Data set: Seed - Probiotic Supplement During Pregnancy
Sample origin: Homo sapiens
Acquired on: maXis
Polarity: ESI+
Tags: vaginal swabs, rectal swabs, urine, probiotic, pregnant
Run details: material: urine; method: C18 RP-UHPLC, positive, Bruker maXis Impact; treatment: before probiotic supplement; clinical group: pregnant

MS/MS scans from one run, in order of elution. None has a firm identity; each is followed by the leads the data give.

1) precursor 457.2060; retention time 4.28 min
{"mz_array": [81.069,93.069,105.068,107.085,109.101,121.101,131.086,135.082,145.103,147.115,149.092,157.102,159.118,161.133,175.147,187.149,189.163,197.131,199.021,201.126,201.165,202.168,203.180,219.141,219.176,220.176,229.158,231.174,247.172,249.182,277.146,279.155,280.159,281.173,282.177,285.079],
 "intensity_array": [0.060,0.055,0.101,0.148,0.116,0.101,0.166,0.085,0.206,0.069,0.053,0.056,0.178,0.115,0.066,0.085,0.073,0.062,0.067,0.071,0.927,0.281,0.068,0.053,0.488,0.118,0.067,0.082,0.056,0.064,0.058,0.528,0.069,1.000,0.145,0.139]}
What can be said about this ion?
Tentative composition C20H34NaO10+. Another ion of the same compound would help confirm this.

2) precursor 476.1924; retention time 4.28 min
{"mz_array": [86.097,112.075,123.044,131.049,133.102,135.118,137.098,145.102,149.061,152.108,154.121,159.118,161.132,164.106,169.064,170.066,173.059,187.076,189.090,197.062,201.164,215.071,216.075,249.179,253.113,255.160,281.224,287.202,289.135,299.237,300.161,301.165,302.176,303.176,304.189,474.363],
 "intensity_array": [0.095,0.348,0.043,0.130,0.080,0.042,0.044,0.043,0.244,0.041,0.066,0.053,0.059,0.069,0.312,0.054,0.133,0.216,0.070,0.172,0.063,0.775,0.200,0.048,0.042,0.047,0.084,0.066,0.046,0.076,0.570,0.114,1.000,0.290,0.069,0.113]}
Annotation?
Tentative composition C24H30NO9+. A better scan would help confirm this.

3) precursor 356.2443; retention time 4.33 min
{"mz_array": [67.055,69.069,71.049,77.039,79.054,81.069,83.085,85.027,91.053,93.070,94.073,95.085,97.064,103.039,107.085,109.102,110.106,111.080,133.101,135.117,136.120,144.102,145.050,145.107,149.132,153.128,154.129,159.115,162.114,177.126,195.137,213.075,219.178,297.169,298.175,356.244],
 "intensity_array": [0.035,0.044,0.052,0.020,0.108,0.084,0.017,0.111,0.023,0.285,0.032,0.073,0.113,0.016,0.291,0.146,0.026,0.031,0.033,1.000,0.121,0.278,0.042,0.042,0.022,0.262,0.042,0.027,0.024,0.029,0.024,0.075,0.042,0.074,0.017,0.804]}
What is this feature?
C19H34NO5+; most likely C19H33NO5 as [M+H]+. No structure assigned.

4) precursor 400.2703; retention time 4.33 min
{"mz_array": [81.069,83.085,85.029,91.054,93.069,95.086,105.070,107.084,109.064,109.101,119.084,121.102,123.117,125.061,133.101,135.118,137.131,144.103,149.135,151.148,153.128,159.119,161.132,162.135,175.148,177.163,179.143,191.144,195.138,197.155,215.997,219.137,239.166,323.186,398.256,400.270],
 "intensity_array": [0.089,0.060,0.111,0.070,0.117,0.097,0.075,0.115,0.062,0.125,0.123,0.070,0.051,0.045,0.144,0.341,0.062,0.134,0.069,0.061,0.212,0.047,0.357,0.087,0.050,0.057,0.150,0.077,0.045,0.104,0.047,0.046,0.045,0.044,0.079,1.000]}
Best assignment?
C21H38NO6+; most likely C21H37NO6 as [M+H]+. No structure assigned.

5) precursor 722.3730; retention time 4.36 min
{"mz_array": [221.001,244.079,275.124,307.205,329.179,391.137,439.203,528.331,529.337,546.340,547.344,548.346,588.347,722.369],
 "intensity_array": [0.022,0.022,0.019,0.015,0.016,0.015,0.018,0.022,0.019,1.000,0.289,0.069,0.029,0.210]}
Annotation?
C35H57NNaO13+; most likely C35H57NO13 as [M+Na]+. No structure assigned. Another ion of the same compound would help confirm this.

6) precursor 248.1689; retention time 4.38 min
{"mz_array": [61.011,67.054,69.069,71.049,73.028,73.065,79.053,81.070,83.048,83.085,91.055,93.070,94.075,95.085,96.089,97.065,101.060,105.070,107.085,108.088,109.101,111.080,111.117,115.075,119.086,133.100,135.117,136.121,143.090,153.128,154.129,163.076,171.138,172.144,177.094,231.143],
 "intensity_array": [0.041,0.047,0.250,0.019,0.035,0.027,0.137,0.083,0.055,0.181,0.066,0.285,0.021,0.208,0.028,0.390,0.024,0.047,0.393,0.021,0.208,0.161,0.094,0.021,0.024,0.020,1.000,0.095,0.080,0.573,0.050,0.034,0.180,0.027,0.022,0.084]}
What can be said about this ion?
Tentative composition C12H26NO2S+. Another ion of the same compound would help confirm this.

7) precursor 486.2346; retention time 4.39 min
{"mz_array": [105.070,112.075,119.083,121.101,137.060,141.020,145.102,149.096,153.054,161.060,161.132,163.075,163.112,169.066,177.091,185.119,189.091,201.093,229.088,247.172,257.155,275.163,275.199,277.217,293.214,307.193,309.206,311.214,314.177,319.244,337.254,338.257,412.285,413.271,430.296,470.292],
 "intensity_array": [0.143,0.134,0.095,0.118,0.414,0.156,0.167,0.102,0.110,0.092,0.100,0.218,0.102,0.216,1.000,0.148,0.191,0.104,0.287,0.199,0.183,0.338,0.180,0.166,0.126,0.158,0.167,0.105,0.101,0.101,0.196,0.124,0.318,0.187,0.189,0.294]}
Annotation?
Composition C23H36NO10+; not identified further. A better scan would help confirm this.

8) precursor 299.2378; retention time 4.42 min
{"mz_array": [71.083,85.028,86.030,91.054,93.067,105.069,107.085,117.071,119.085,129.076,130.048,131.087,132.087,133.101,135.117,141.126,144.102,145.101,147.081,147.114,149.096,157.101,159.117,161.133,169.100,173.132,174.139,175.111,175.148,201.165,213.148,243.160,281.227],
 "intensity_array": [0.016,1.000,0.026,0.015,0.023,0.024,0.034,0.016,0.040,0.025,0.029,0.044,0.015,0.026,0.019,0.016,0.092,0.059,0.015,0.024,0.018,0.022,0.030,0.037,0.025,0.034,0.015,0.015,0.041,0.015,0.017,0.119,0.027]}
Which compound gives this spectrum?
Composition C21H31O+; not identified further. A better scan would help confirm this. Some main peaks are unassigned, so the spectrum may be mixed.

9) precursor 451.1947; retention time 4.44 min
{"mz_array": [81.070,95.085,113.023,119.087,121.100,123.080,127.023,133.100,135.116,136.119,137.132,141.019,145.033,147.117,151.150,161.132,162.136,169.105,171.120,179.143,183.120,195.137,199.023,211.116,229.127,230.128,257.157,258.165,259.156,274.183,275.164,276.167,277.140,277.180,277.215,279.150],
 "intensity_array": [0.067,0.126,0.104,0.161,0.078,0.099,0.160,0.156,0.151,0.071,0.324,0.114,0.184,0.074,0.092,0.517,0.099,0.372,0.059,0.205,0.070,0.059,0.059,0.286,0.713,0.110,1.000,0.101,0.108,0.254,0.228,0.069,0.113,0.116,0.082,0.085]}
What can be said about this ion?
Composition C21H32NaO9+; not identified further. A better scan would help confirm this.

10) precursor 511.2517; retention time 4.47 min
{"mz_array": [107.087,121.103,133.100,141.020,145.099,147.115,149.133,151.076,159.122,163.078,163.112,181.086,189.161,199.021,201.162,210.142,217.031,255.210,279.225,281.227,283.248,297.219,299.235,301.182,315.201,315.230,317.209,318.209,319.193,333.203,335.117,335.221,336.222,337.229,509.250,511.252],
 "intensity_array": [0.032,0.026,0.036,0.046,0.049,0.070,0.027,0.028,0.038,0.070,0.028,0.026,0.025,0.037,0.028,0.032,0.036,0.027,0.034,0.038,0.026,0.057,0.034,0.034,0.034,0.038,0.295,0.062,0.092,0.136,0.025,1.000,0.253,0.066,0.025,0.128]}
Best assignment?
C24H40NaO10+; most likely C24H40O10 as [M+Na]+. No structure assigned.

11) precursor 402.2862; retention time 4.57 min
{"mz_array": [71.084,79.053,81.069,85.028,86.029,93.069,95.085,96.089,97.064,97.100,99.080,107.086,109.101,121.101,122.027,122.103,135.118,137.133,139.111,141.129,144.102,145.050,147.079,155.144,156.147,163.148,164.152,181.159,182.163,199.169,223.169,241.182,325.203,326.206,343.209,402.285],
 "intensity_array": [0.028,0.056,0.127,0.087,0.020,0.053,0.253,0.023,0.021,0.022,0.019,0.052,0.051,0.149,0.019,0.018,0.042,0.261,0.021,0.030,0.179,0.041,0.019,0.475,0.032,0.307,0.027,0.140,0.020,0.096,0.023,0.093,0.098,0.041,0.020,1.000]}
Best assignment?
C21H40NO6+; most likely C21H39NO6 as [M+H]+. No structure assigned.

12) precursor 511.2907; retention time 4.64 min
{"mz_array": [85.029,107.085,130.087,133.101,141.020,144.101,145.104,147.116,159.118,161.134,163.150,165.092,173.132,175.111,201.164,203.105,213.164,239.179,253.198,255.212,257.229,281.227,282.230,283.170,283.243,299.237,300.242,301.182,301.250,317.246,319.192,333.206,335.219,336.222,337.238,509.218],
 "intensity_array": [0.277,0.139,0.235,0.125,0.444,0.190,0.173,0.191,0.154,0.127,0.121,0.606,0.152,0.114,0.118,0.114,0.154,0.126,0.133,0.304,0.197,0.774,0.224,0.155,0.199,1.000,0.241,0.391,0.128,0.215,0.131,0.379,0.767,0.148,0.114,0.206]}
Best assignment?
Tentative composition C27H43O9+. A better scan would help confirm this.

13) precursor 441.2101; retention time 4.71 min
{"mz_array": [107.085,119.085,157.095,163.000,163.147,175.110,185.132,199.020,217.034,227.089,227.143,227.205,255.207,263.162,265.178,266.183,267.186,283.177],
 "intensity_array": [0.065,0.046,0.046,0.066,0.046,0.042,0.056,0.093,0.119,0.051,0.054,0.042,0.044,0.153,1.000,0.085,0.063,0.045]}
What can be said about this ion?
C20H34NaO9+; most likely C20H34O9 as [M+Na]+. No structure assigned.

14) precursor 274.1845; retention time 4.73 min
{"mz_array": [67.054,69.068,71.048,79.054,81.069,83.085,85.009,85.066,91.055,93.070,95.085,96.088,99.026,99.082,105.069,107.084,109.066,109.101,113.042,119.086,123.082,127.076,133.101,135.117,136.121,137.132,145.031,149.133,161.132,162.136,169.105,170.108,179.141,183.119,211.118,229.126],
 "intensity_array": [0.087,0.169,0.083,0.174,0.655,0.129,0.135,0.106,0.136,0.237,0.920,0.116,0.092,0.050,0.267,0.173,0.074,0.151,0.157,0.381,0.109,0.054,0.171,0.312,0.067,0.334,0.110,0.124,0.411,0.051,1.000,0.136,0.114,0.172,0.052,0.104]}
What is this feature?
Main product ions: 169.105 C10H17S+, 95.085 C7H11+, 81.069 C6H9+. Tentative composition C14H28NO2S+.

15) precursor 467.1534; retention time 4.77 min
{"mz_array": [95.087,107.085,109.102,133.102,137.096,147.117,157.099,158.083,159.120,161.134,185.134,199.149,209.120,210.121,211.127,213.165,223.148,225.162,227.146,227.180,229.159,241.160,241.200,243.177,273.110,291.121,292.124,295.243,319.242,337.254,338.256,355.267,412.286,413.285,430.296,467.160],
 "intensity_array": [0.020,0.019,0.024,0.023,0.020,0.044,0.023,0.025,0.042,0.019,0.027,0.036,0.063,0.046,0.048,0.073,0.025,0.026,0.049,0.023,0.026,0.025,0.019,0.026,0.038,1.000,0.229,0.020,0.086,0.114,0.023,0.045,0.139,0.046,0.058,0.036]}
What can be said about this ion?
C20H28NaO11+; most likely C20H28O11 as [M+Na]+. No structure assigned.
Chance of each structure for C20H28O11 [M+Na]+: CC12CCC(C(=O)OC3OC(C(=O)O)C(O)C(O)C3O)C(CCC(=O)O)C1CCC2=O, p=0.24; not listed, p=0.76
